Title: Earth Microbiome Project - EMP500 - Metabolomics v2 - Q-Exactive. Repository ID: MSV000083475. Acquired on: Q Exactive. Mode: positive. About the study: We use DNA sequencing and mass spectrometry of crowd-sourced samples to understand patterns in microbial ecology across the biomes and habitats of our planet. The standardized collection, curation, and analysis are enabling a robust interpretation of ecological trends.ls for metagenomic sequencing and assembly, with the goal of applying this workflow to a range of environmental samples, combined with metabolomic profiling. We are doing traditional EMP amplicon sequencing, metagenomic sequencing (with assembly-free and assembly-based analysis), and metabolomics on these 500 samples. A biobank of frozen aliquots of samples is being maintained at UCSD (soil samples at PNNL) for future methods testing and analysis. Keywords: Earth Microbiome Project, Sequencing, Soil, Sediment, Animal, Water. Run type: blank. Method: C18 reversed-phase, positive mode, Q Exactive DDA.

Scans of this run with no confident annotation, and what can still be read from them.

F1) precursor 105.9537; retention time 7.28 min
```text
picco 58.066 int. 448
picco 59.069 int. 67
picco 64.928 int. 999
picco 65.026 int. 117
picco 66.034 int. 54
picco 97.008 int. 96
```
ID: Unassigned.

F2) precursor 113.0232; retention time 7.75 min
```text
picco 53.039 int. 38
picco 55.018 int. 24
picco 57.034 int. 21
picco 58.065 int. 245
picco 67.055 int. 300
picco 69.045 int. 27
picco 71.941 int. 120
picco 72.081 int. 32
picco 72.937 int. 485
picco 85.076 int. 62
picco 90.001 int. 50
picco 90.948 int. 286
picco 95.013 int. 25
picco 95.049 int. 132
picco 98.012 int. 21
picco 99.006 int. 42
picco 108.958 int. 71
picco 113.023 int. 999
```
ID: Ion formula probably C5H5O3+.

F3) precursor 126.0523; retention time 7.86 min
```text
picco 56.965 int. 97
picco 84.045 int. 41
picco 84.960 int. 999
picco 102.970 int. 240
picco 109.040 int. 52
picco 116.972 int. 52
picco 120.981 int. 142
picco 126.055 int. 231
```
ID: Likely inorganic or metal-containing ion.

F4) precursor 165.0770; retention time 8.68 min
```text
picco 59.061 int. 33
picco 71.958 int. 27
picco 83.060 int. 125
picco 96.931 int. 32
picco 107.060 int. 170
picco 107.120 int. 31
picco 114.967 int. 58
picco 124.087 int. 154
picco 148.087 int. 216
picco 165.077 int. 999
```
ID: Ion formula probably C7H9N4O+.

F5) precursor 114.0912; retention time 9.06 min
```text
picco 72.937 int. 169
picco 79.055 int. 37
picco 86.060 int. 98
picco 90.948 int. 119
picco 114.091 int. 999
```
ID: C6H12NO+; most likely C6H11NO as [M+H]+. No structure assigned.

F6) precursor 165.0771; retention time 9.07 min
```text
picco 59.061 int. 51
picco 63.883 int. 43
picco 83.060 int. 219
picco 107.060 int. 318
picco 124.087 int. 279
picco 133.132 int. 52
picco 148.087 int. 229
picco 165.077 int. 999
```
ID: Ion formula probably C7H9N4O+.

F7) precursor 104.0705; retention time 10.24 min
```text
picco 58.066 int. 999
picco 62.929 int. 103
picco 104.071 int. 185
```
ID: C4H10NO2+; most likely C4H9NO2 as [M+H]+. No structure assigned. Class: Carboxylic acids and derivatives.
Ranked candidates for C4H9NO2 [M+H]+: Dimethylglycine, CN(C)CC(=O)O: 0.30; N-Ethylglycine, CCNCC(=O)O: 0.08; 3-amino-1-hydroxybutan-2-one, CC(N)C(=O)CO: 0.06; none of these: 0.56
Peak assignments: 58.066 C3H8N+ loss of CH2O2; 104.071 C4H10NO2+ (precursor)

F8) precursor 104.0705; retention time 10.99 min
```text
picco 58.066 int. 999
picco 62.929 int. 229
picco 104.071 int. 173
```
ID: C4H10NO2+; most likely C4H9NO2 as [M+H]+. No structure assigned. Class: Carboxylic acids and derivatives.
Ranked candidates for C4H9NO2 [M+H]+: 2-aminobutyric acid, CCC(N)C(=O)O: 0.12; N-Ethylglycine, CCNCC(=O)O: 0.04; Dimethylglycine, CN(C)CC(=O)O: 0.04; none of these: 0.80
Peak assignments: 58.066 C3H8N+ loss of CH2O2; 104.071 C4H10NO2+ (precursor)

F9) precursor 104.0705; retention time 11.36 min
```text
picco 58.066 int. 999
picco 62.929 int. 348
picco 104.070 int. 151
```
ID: C4H10NO2+; most likely C4H9NO2 as [M+H]+. No structure assigned. Class: Carboxylic acids and derivatives.
Ranked candidates for C4H9NO2 [M+H]+: 2-aminobutyric acid, CCC(N)C(=O)O: 0.12; N-Ethylglycine, CCNCC(=O)O: 0.04; Dimethylglycine, CN(C)CC(=O)O: 0.04; none of these: 0.80
Peak assignments: 58.066 C3H8N+ loss of CH2O2; 104.070 C4H10NO2+ (precursor)

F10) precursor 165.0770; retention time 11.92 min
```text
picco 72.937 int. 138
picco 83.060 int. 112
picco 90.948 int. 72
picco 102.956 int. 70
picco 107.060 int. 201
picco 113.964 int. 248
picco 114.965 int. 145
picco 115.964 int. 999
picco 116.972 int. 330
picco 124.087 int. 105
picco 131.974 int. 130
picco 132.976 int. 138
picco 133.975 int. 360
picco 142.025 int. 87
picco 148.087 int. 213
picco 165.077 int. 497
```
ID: Small ions: 107.060 C6H7N2+, 83.060 C4H7N2+.

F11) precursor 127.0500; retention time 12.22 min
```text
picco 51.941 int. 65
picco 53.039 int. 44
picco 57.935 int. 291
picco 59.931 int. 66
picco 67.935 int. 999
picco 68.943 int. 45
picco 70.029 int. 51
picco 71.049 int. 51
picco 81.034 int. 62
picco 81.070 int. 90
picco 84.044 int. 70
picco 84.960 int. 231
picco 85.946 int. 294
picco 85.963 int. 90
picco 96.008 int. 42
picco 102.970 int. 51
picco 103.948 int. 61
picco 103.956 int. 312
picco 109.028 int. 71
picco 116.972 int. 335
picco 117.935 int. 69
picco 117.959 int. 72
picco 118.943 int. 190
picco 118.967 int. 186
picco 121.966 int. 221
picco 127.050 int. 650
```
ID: Ion formula probably C5H7N2O2+.

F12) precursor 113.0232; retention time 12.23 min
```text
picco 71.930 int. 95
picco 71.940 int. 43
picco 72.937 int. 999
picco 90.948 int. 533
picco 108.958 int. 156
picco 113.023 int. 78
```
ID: Ion formula probably C5H5O3+. Some main peaks are unassigned, so the spectrum may be mixed.

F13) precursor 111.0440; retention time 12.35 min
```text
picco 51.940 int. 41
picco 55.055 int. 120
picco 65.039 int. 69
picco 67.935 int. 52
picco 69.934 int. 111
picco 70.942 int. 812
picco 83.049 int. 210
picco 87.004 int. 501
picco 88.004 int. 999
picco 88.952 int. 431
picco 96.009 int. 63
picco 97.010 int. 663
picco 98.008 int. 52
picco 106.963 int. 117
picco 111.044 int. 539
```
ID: Ion formula probably C6H7O2+. Some main peaks are unassigned, so the spectrum may be mixed.
